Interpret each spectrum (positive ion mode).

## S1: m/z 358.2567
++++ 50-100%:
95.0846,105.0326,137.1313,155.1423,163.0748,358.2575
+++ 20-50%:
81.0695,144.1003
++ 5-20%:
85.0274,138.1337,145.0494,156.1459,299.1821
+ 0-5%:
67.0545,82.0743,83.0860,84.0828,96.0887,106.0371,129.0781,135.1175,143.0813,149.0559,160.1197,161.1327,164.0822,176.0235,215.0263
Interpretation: Ion C19H36NO5+, likely [M+H]+ of C19H35NO5; structure open. Estimated probability 0.78. RT = 4.7 min.
Peaks:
- 67.0545 = C5H7+
- 81.0695 = C6H9+
- 85.0274 = C4H5O2+
- 95.0846 = C7H11+
- 105.0326 = C7H5O+
- 135.1175 = C10H15+
- 137.1313 = C10H17+
- 144.1003 = C7H14NO2+
- 145.0494 = C6H9O4+
- 155.1423 = C10H19O+
- 163.0748 = C10H11O2+ (C9H25NO3 lost)
- 299.1821 = C16H27O5+ (C3H9N lost)
- 358.2575 = precursor

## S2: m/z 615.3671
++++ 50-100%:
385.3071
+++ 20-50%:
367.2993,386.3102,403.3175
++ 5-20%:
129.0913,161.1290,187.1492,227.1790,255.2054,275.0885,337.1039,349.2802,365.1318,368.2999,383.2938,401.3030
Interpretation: Ion C32H55O11+, likely [M+H]+ of C32H54O11; structure open. Class: Steroids and steroid derivatives. Estimated probability 0.90. RT = 4.8 min.
Peaks:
- 129.0913 = C7H13O2+
- 187.1492 = C14H19+
- 227.1790 = C17H23+
- 275.0885 = C15H15O5+
- 385.3071 = C26H41O2+
- 401.3030 = C26H41O3+
- 403.3175 = C26H43O3+

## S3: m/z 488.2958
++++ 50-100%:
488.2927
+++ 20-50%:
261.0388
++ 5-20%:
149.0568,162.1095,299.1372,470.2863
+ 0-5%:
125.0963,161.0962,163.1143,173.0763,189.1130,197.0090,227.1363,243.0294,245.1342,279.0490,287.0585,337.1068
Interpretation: Best ion formula, uncertain: C26H43NNaO6+. A better scan would help confirm this. RT = 4.8 min

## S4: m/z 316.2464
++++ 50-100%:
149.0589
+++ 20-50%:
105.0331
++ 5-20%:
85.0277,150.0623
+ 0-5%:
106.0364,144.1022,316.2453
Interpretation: Best ion formula, uncertain: C17H34NO4+. Estimated probability 0.69. RT = 5.0 min.
Peaks:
- 85.0277 = C4H5O2+
- 105.0331 = C7H5O+
- 149.0589 = C9H9O2+ (C8H25NO2 lost)
- 316.2453 = precursor

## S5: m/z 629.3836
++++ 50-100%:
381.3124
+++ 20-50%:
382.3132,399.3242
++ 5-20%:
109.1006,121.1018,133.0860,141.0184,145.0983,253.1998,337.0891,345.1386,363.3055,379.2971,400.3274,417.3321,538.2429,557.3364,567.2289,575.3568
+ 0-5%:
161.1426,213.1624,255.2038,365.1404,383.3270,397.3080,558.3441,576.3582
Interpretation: Ion C33H57O11+, likely [M+H]+ of C33H56O11; structure open. RT = 5.0 min

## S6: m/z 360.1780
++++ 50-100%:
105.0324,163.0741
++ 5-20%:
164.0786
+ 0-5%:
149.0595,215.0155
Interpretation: [M+NH4]+ of C20H22O5; best candidate, uncertain: Di(propylene glycol) dibenzoate, CC(COCC(C)OC(=O)c1ccccc1)OC(=O)c1ccccc1. Estimated probability 0.63. RT = 5.0 min.
Ranked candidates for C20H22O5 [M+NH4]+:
- Di(propylene glycol) dibenzoate, CC(COCC(C)OC(=O)c1ccccc1)OC(=O)c1ccccc1, p=0.63
- 2-(2-benzoyloxypropoxy)propyl benzoate, CC(COC(=O)c1ccccc1)OCC(C)OC(=O)c1ccccc1, p=0.14
- 2-(1-benzoyloxypropan-2-yloxy)propyl benzoate, CC(COC(=O)c1ccccc1)OC(C)COC(=O)c1ccccc1, p=0.06
- 3-(3-benzoyloxypropoxy)propyl benzoate, O=C(OCCCOCCCOC(=O)c1ccccc1)c1ccccc1, p=0.04
- none of these, p=0.13
Peaks:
- 105.0324 = C7H5O+
- 149.0595 = C9H9O2+
- 163.0741 = C10H11O2+ (C10H15NO3 lost)

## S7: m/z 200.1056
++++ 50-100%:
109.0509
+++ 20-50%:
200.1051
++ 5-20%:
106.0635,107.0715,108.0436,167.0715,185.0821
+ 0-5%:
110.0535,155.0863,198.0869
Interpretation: Tentatively 3-(4-methylanilino)phenol, Cc1ccc(Nc2cccc(O)c2)cc1 or a related isomer (C13H13NO, [M+H]+). Estimated probability 0.51. RT = 5.1 min.
Peaks:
- 106.0635 = C7H8N+ (C6H6O lost)
- 108.0436 = C6H6NO+ (C7H8 lost)
- 155.0863 = C12H11+ (CH3NO lost)
- 200.1051 = precursor

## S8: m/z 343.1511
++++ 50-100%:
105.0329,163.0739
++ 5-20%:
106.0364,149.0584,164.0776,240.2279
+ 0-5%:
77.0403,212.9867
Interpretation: [M+H]+ of C20H22O5; best candidate, uncertain: Di(propylene glycol) dibenzoate, CC(COCC(C)OC(=O)c1ccccc1)OC(=O)c1ccccc1. Class: Benzene and substituted derivatives. Estimated probability 0.60. RT = 5.2 min.
Ranked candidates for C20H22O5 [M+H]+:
- Di(propylene glycol) dibenzoate, CC(COCC(C)OC(=O)c1ccccc1)OC(=O)c1ccccc1, p=0.60
- 2-(2-benzoyloxypropoxy)propyl benzoate, CC(COC(=O)c1ccccc1)OCC(C)OC(=O)c1ccccc1, p=0.11
- 3-(3-benzoyloxypropoxy)propyl benzoate, O=C(OCCCOCCCOC(=O)c1ccccc1)c1ccccc1, p=0.10
- 2-(1-benzoyloxypropan-2-yloxy)propyl benzoate, CC(COC(=O)c1ccccc1)OC(C)COC(=O)c1ccccc1, p=0.09
- none of these, p=0.10
Peaks:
- 105.0329 = C7H5O+
- 149.0584 = C9H9O2+ (C11H14O3 lost)
- 163.0739 = C10H11O2+ (C10H12O3 lost)

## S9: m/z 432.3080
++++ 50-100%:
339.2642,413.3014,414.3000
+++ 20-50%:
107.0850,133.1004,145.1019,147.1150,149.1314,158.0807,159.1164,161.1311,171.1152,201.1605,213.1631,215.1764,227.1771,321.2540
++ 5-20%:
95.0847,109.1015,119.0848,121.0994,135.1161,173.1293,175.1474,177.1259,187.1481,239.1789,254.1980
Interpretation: Ion formula C26H42NO4+; adduct and structure open. Class: Steroids and steroid derivatives. Estimated probability 1.00. RT = 5.3 min.
Peaks:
- 95.0847 = C7H11+
- 107.0850 = C8H11+
- 109.1015 = C8H13+
- 119.0848 = C9H11+
- 121.0994 = C9H13+
- 133.1004 = C10H13+
- 135.1161 = C10H15+
- 145.1019 = C11H13+
- 147.1150 = C11H15+
- 149.1314 = C11H17+
- 158.0807 = C7H12NO3+
- 159.1164 = C12H15+
- 161.1311 = C12H17+
- 171.1152 = C13H15+
- 175.1474 = C13H19+
- 177.1259 = C12H17O+
- 187.1481 = C14H19+
- 213.1631 = C16H21+
- 215.1764 = C16H23+
- 227.1771 = C17H23+
- 239.1789 = C18H23+ (C8H19NO4 lost)
- 321.2540 = C24H33+ (C2H9NO4 lost)
- 339.2642 = C24H35O+ (C2H7NO3 lost)
- 414.3000 = C26H40NO3+ (H2O lost)

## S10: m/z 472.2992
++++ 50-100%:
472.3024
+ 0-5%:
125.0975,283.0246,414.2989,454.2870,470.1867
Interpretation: Best ion formula, uncertain: C26H43NNaO5+. Estimated probability 0.51. RT = 5.4 min.
Ranked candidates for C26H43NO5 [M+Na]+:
- glycodeoxycholic acid, CC(CCC(=O)NCC(=O)O)C1CCC2C3CCC4CC(O)CCC4(C)C3CC(O)C12C, p=0.27
- none of these, p=0.73
Peaks:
- 125.0975 = C8H13O+
- 454.2870 = C26H41NNaO4+ (H2O lost)
- 472.3024 = precursor

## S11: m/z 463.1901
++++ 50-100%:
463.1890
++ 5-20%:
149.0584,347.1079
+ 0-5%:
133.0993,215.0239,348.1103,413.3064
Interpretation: Ion C22H32NaO9+, likely [M+Na]+ of C22H32O9; structure open. Estimated probability 0.81. RT = 5.4 min.
Peaks:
- 347.1079 = C16H20NaO7+ (C6H12O2 lost)
- 463.1890 = precursor

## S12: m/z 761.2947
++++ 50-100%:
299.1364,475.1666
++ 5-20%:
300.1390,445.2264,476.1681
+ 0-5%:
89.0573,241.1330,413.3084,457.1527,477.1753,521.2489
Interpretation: Tentatively Bilirubin glucuronide, C=CC1=C(C)C(=Cc2[nH]c(Cc3[nH]c(C=C4NC(=O)C(C)=C4C=C)c(C)c3CCC(=O)O)c(CCC(=O)OC3OC(C(=O)O)C(O)C(O)C3O)c2C)NC1=O or a related isomer (C39H44N4O12, [M+H]+). Class: Tetrapyrroles and derivatives. Estimated probability 0.52. RT = 5.5 min.
Ranked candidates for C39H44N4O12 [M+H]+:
- Bilirubin glucuronide, C=CC1=C(C)C(=Cc2[nH]c(Cc3[nH]c(C=C4NC(=O)C(C)=C4C=C)c(C)c3CCC(=O)O)c(CCC(=O)OC3OC(C(=O)O)C(O)C(O)C3O)c2C)NC1=O, p=0.23
- mono(glucosyluronic acid)bilirubin, C=CC1=C(C)C(=Cc2[nH]c(Cc3[nH]c(C=C4NC(=O)C(C)=C4C=C)c(C)c3CCC(=O)OC3OC(C(=O)O)C(O)C(O)C3O)c(CCC(=O)O)c2C)NC1=O, p=0.21
- C=CC1=C(C)C(=Cc2[nH]c(Cc3[nH]c(C=C4NC(=O)C(C)=C4C=C)c(C)c3CCC(=O)O)c(CCC(=O)OC3C(O)C(O)OC(C(=O)O)C3O)c2C)NC1=O, p=0.03
- C=CC1=C(C)C(=Cc2[nH]c(Cc3[nH]c(C=C4NC(=O)C(C)=C4C=C)c(C)c3CCC(=O)O)c(CCC(=O)OC3C(O)OC(C(=O)O)C(O)C3O)c2C)NC1=O, p=0.03
- none of these, p=0.50

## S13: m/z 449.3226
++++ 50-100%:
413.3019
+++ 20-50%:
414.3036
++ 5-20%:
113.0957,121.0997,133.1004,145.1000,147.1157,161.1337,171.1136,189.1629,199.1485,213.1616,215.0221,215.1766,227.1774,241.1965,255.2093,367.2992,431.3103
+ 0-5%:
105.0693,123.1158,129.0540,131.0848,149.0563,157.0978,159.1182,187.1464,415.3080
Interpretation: Likely CC(CCCC(CO)C(=O)O)C1CCC2C3C(O)CC4CC(O)CCC4(C)C3CC(O)C12C or a close isomer (C27H46O6, [M+H-H2O]+). Class: Steroids and steroid derivatives. Estimated probability 0.72. RT = 5.5 min.
Peaks:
- 105.0693 = C8H9+
- 113.0957 = C7H13O+
- 121.0997 = C9H13+
- 123.1158 = C9H15+
- 129.0540 = C6H9O3+
- 131.0848 = C10H11+
- 133.1004 = C10H13+
- 145.1000 = C11H13+
- 147.1157 = C11H15+
- 159.1182 = C12H15+
- 161.1337 = C12H17+
- 187.1464 = C14H19+
- 189.1629 = C14H21+
- 199.1485 = C15H19+
- 213.1616 = C16H21+
- 215.1766 = C16H23+
- 227.1774 = C17H23+
- 241.1965 = C18H25+
- 255.2093 = C19H27+ (C8H18O5 lost)
- 367.2992 = C26H39O+ (CH6O4 lost)
- 413.3019 = C27H41O3+ (2 H2O lost)
- 431.3103 = C27H43O4+ (H2O lost)

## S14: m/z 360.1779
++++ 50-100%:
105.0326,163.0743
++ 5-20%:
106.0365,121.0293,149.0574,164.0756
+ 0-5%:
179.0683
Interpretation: [M+NH4]+ of C20H22O5; best candidate, uncertain: Di(propylene glycol) dibenzoate, CC(COCC(C)OC(=O)c1ccccc1)OC(=O)c1ccccc1. Class: Benzene and substituted derivatives. Estimated probability 0.62. RT = 5.7 min.
Ranked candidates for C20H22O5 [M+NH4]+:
- Di(propylene glycol) dibenzoate, CC(COCC(C)OC(=O)c1ccccc1)OC(=O)c1ccccc1, p=0.62
- 2-(2-benzoyloxypropoxy)propyl benzoate, CC(COC(=O)c1ccccc1)OCC(C)OC(=O)c1ccccc1, p=0.14
- 2-(1-benzoyloxypropan-2-yloxy)propyl benzoate, CC(COC(=O)c1ccccc1)OC(C)COC(=O)c1ccccc1, p=0.06
- 3-(3-benzoyloxypropoxy)propyl benzoate, O=C(OCCCOCCCOC(=O)c1ccccc1)c1ccccc1, p=0.04
- none of these, p=0.14
Peaks:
- 105.0326 = C7H5O+
- 121.0293 = C7H5O2+
- 163.0743 = C10H11O2+ (C10H15NO3 lost)
- 179.0683 = C10H11O3+ (C10H15NO2 lost)

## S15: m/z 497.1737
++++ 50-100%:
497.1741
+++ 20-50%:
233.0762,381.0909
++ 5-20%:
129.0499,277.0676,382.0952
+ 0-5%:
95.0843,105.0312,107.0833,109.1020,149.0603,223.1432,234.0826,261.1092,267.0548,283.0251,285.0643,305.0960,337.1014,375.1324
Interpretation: Ion C25H30NaO9+, likely [M+Na]+ of C25H30O9; structure open. Estimated probability 0.88. RT = 5.7 min.
Peaks:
- 105.0312 = C5H6NaO+
- 109.1020 = C8H13+
- 149.0603 = C9H9O2+
- 233.0762 = C11H14NaO4+
- 305.0960 = C14H18NaO6+ (C11H12O3 lost)
- 337.1014 = C18H18NaO5+ (C7H12O4 lost)
- 381.0909 = C19H18NaO7+ (C6H12O2 lost)
- 497.1741 = precursor

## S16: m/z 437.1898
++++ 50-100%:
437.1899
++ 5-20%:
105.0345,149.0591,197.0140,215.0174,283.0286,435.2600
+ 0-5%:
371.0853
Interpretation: Best ion formula, uncertain: C24H30NaO6+. A better scan would help confirm this. RT = 5.8 min

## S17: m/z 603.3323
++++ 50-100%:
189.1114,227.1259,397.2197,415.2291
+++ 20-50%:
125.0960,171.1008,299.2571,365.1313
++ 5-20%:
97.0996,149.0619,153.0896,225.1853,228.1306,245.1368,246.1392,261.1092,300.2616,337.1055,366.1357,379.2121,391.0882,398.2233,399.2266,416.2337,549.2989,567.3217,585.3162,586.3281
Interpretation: Best ion formula, uncertain: C30H51O12+. RT = 5.8 min.
Peaks:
- 97.0996 = C7H13+
- 125.0960 = C8H13O+
- 153.0896 = C9H13O2+
- 171.1008 = C9H15O3+
- 189.1114 = C9H17O4+
- 225.1853 = C14H25O2+
- 227.1259 = C12H19O4+
- 245.1368 = C12H21O5+
- 261.1092 = C15H17O4+
- 299.2571 = C18H35O3+
- 379.2121 = C21H31O6+
- 391.0882 = C15H19O12+
- 397.2197 = C21H33O7+
- 415.2291 = C21H35O8+ (C9H16O4 lost)
- 549.2989 = C30H45O9+ (3 H2O lost)
- 567.3217 = C30H47O10+ (2 H2O lost)

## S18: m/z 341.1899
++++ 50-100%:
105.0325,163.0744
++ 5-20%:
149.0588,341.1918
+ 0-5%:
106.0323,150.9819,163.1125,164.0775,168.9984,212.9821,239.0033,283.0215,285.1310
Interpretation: Formula candidates: C13H29N2O8+ (score 0.16, explains 77%). RT = 5.9 min

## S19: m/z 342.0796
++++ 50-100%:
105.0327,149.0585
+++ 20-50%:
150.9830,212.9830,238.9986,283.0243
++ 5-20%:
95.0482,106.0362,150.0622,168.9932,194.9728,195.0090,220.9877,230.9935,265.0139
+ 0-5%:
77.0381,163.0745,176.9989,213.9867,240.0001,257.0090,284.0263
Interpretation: Reads as calcium adduct ion (CaC17H19N2OCl+). Estimated probability 0.55. RT = 6.0 min

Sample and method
Source: Homo sapiens
Instrument: maXis
Preparation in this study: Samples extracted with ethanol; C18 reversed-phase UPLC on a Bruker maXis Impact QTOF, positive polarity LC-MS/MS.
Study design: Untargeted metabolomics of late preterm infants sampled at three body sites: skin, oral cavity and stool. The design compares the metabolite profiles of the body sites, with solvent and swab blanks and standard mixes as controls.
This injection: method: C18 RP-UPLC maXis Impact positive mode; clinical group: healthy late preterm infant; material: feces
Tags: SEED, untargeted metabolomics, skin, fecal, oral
